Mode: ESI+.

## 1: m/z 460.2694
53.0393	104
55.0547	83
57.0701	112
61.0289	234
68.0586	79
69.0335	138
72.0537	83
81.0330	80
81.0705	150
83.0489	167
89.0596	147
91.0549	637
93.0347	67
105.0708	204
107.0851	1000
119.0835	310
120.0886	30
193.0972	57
Ion formula probably C27H34N5O2+. A better scan would help confirm this. RT 15.1 min.
Assigned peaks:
  53.0393: C4H5+
  55.0547: C4H7+
  57.0701: C4H9+
  61.0289: C2H5O2+
  69.0335: C4H5O+
  81.0330: C5H5O+
  81.0705: C6H9+
  83.0489: C5H7O+
  91.0549: C7H7+
  105.0708: C8H9+
  107.0851: C8H11+
  193.0972: C10H13N2O2+

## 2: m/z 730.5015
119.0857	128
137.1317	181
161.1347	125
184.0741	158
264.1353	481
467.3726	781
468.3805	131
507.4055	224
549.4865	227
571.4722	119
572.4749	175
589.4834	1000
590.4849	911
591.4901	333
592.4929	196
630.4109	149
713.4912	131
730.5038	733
Ion formula probably C39H73NO9P+. Class: Glycerophospholipids. RT 15.1 min.
Assigned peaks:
  119.0857: C9H11+
  137.1317: C10H17+
  184.0741: C5H15NO4P+
  264.1353: C11H23NO4P+
  467.3726: C28H51O5+
  468.3805: C24H55NO5P+
  507.4055: C31H55O5+
  549.4865: C35H65O4+ (loss of C4H8NO5P)
  571.4722: C37H63O4+ (loss of C2H10NO5P)
  589.4834: C37H65O5+ (loss of C2H8NO4P)
  592.4929: C36H66NO5+ (loss of C3H7O4P)
  730.5038: C39H73NO9P+ (precursor)

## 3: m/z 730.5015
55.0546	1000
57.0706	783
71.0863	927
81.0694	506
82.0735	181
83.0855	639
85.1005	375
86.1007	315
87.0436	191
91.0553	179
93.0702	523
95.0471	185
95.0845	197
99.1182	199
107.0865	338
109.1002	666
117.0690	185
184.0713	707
C39H73NO9P+; most likely C39H69O9P as [M+NH4]+. No structure assigned. A better scan would help confirm this. RT 15.1 min.
Assigned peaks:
  55.0546: C4H7+
  57.0706: C4H9+
  71.0863: C5H11+
  81.0694: C6H9+
  83.0855: C6H11+
  85.1005: C6H13+
  87.0436: C4H7O2+
  93.0702: C7H9+
  107.0865: C8H11+
  117.0690: C9H9+

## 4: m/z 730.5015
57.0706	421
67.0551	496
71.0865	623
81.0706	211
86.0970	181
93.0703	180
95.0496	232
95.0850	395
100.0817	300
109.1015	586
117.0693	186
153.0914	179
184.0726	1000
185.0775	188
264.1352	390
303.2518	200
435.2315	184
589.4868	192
Ion formula probably C39H73NO9P+. RT 15.2 min.
Assigned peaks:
  57.0706: C4H9+
  67.0551: C5H7+
  71.0865: C5H11+
  81.0706: C6H9+
  86.0970: C5H12N+
  93.0703: C7H9+
  95.0496: C6H7O+
  95.0850: C7H11+
  109.1015: C8H13+
  117.0693: C9H9+
  153.0914: C9H13O2+
  184.0726: C5H15NO4P+
  264.1352: C11H23NO4P+

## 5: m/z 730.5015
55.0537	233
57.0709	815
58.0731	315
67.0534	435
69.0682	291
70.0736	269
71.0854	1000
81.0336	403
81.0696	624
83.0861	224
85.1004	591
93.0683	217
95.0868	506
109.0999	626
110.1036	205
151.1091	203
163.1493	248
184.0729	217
Ion formula probably C39H73NO9P+. Class: Glycerophospholipids. RT 15.2 min.
Assigned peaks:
  55.0537: C4H7+
  57.0709: C4H9+
  67.0534: C5H7+
  71.0854: C5H11+
  81.0336: C5H5O+
  81.0696: C6H9+
  83.0861: C6H11+
  85.1004: C6H13+
  184.0729: C5H15NO4P+

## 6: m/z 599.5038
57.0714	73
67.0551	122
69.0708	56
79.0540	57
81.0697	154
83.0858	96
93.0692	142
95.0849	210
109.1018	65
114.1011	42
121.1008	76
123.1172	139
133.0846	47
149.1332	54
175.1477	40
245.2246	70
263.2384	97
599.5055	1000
Ion formula probably C39H67O4+. RT 15.2 min.
Assigned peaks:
  67.0551: C5H7+
  69.0708: C5H9+
  79.0540: C6H7+
  81.0697: C6H9+
  83.0858: C6H11+
  93.0692: C7H9+
  95.0849: C7H11+
  109.1018: C8H13+
  121.1008: C9H13+
  123.1172: C9H15+
  149.1332: C11H17+
  175.1477: C13H19+
  599.5055: C39H67O4+ (precursor)

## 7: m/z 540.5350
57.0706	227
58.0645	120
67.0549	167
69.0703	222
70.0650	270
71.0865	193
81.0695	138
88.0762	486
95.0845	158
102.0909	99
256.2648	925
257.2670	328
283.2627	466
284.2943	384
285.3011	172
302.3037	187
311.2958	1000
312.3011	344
Composition C34H70NO3+; not identified further. RT 15.2 min.

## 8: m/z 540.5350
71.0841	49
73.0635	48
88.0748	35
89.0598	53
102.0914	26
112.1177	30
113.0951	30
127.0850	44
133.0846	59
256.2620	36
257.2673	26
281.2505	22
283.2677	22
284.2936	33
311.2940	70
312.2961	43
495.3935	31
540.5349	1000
Ion formula probably C34H70NO3+. RT 15.2 min.

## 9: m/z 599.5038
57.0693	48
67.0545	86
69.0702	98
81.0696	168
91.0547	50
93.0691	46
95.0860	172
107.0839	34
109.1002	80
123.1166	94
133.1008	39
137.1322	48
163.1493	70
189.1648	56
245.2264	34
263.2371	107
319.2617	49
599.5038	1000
Ion formula probably C39H67O4+. RT 15.3 min.
Assigned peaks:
  57.0693: C4H9+
  67.0545: C5H7+
  69.0702: C5H9+
  81.0696: C6H9+
  91.0547: C7H7+
  93.0691: C7H9+
  95.0860: C7H11+
  123.1166: C9H15+
  133.1008: C10H13+
  137.1322: C10H17+
  189.1648: C14H21+
  245.2264: C18H29+
  263.2371: C18H31O+
  599.5038: C39H67O4+ (precursor)

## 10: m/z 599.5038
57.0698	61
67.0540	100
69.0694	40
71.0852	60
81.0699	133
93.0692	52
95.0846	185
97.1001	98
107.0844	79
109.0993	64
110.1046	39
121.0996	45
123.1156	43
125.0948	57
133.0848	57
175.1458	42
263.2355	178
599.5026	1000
Ion formula probably C39H67O4+. RT 15.3 min.

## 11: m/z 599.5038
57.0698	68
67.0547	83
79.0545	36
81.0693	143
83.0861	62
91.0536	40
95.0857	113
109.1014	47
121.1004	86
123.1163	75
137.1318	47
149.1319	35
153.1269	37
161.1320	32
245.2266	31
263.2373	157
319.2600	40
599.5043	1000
Ion formula probably C39H67O4+. RT 15.4 min.
Assigned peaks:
  57.0698: C4H9+
  67.0547: C5H7+
  79.0545: C6H7+
  81.0693: C6H9+
  83.0861: C6H11+
  91.0536: C7H7+
  95.0857: C7H11+
  109.1014: C8H13+
  121.1004: C9H13+
  123.1163: C9H15+
  137.1318: C10H17+
  149.1319: C11H17+
  153.1269: C10H17O+
  161.1320: C12H17+
  245.2266: C18H29+
  263.2373: C18H31O+
  599.5043: C39H67O4+ (precursor)

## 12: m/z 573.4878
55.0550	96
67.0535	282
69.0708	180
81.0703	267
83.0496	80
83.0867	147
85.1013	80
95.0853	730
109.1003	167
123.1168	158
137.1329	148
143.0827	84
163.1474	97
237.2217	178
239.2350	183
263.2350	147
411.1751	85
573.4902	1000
Ion formula probably C37H65O4+. RT 15.4 min.
Assigned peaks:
  55.0550: C4H7+
  67.0535: C5H7+
  69.0708: C5H9+
  81.0703: C6H9+
  83.0496: C5H7O+
  85.1013: C6H13+
  95.0853: C7H11+
  109.1003: C8H13+
  123.1168: C9H15+
  137.1329: C10H17+
  163.1474: C12H19+
  237.2217: C16H29O+
  573.4902: C37H65O4+ (precursor)

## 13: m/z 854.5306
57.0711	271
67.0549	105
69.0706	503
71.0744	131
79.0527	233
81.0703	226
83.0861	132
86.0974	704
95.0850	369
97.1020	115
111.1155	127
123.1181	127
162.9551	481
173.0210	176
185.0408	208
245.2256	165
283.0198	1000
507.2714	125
Fragments with one fitting formula: 81.0703 C6H9+. No formula scored well. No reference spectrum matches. RT 15.4 min.

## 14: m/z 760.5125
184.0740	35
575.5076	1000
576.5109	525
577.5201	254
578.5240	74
Composition C40H75NO10P+; not identified further. RT 15.5 min.

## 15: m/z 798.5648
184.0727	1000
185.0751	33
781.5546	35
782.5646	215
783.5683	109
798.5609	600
C44H81NO9P+; most likely C44H80NO9P as [M+H]+. No structure assigned. Class: Glycerophospholipids. A better scan would help confirm this. RT 15.6 min.
Assigned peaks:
  184.0727: C5H15NO4P+
  798.5609: C44H81NO9P+ (precursor)

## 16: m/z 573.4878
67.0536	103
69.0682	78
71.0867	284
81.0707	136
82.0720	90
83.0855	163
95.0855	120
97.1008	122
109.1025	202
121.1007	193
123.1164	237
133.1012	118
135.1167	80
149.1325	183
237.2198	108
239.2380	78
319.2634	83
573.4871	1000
Ion formula probably C37H65O4+. RT 15.6 min.
Assigned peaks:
  67.0536: C5H7+
  81.0707: C6H9+
  83.0855: C6H11+
  95.0855: C7H11+
  97.1008: C7H13+
  121.1007: C9H13+
  123.1164: C9H15+
  133.1012: C10H13+
  135.1167: C10H15+
  149.1325: C11H17+
  239.2380: C16H31O+
  319.2634: C21H35O2+
  573.4871: C37H65O4+ (precursor)

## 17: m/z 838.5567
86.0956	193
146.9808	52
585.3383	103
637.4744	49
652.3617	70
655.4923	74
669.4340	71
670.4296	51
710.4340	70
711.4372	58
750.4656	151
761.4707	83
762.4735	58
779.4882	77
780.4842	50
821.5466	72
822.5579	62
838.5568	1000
Ion formula probably C44H82NNaO10P+. Another ion of the same compound would help confirm this. RT 15.7 min.

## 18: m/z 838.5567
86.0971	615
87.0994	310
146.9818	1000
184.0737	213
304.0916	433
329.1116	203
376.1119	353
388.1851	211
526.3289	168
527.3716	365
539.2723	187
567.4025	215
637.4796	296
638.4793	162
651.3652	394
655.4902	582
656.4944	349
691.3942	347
Ion formula probably C44H82NNaO10P+. Another ion of the same compound would help confirm this. RT 15.7 min.
Assigned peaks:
  86.0971: C5H12N+
  146.9818: C2H5NaO4P+
  304.0916: C10H20NNaO6P+
  388.1851: C16H32NNaO6P+
  526.3289: C28H49NO6P+
  651.3652: C33H57NaO9P+ (loss of C11H25NO)

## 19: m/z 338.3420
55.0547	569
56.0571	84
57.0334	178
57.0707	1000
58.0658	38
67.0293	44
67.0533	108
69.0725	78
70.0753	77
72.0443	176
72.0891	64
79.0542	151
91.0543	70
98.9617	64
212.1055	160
Composition C22H44NO+; not identified further. A better scan would help confirm this. RT 15.8 min.
Assigned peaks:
  55.0547: C4H7+
  57.0334: C3H5O+
  57.0707: C4H9+
  67.0533: C5H7+
  72.0443: C3H6NO+
  79.0542: C6H7+
  91.0543: C7H7+

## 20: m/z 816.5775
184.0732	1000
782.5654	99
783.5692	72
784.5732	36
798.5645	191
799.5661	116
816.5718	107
Ion formula probably C44H83NO10P+. Class: Glycerophospholipids. A better scan would help confirm this. RT 15.8 min.
Assigned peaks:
  184.0732: C5H15NO4P+
  798.5645: C44H81NO9P+ (loss of H2O)
  816.5718: C44H83NO10P+ (precursor)

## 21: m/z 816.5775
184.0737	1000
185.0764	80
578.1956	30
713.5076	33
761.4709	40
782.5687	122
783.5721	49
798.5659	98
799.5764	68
Ion formula probably C44H83NO10P+. Class: Glycerophospholipids. A better scan would help confirm this. RT 15.9 min.
Assigned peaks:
  184.0737: C5H15NO4P+
  798.5659: C44H81NO9P+ (loss of H2O)

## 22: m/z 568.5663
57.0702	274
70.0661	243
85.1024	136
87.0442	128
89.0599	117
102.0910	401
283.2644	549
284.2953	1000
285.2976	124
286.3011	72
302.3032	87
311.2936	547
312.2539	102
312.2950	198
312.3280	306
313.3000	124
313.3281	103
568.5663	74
Composition C36H74NO3+; not identified further. RT 15.9 min.

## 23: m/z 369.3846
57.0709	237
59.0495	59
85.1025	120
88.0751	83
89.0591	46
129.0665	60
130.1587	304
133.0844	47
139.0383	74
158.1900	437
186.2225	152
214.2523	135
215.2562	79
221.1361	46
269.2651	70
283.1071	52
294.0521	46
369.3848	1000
C23H49N2O+; most likely C23H48N2O as [M+H]+. No structure assigned. A better scan would help confirm this. RT 16.0 min.
Assigned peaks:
  59.0495: C3H7O+
  88.0751: C4H10NO+
  130.1587: C8H20N+
  158.1900: C10H24N+
  186.2225: C12H28N+ (loss of C11H21NO)
  214.2523: C14H32N+ (loss of C9H17NO)
  369.3848: C23H49N2O+ (precursor)

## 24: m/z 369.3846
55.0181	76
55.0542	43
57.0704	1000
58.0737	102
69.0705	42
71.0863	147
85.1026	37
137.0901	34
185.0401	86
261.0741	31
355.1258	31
C23H49N2O+; most likely C23H48N2O as [M+H]+. No structure assigned. RT 16.0 min.
Possible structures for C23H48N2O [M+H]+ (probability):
  0.16 1-octyl-3-tetradecylurea, CCCCCCCCCCCCCCNC(=O)NCCCCCCCC
  0.84 none of these
Assigned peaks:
  55.0181: C3H3O+
  55.0542: C4H7+
  57.0704: C4H9+
  69.0705: C5H9+
  71.0863: C5H11+

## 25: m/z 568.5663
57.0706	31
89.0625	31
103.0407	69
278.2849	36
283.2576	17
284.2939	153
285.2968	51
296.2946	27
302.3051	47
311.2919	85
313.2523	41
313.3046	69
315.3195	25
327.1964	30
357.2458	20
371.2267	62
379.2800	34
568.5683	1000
Composition C36H74NO3+; not identified further. RT 16.0 min.

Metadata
Organism: Tolypocladium inflatum
MS platform: 6545 Q-TOF LC/MS
Preparation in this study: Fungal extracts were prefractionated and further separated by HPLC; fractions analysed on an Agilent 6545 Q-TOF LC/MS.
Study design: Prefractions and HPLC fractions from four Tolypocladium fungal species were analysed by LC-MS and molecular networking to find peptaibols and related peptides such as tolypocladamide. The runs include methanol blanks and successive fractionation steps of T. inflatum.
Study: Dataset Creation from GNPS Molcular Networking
